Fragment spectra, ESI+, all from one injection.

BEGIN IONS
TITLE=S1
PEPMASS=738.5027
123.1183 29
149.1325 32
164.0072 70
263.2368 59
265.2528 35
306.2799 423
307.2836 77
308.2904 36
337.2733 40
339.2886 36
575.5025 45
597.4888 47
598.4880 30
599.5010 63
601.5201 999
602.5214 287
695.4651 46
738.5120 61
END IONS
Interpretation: Likely formula C39H74NO8P ([M+Na]+, ion C39H74NNaO8P+). Class: Glycerophospholipids. (p = 0.83). Elutes at 9.7 min.
Peaks:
  263.2368: C18H31O+
  306.2799: C20H36NO+
  599.5010: C37H68NaO4+ (loss of C2H6NO4P)
  695.4651: C37H69NaO8P+ (loss of C2H5N)
  738.5120: C39H74NNaO8P+ precursor

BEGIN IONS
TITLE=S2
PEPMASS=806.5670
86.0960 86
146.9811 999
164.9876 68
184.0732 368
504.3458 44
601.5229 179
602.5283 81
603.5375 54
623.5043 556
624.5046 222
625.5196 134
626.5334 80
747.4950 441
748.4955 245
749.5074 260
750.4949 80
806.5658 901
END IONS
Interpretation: Best ion formula, uncertain: C44H82NNaO8P+. Class: Glycerophospholipids. (p = 0.74). Elutes at 9.1 min.
Peaks:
  86.0960: C5H12N+
  146.9811: C2H5NaO4P+
  747.4950: C41H73NaO8P+ (loss of C3H9N)
  749.5074: C41H75NaO8P+ (loss of C3H7N)
  806.5658: C44H82NNaO8P+ precursor

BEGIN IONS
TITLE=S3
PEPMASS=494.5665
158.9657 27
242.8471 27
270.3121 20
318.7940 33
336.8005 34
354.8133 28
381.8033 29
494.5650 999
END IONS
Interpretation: Best ion formula, uncertain: C34H72N+. Elutes at 13.1 min.

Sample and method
Acquired on: maXis
Run type: blank
Method: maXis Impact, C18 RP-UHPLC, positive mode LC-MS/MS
Data set: GFOP - Food - Plate4 fermented
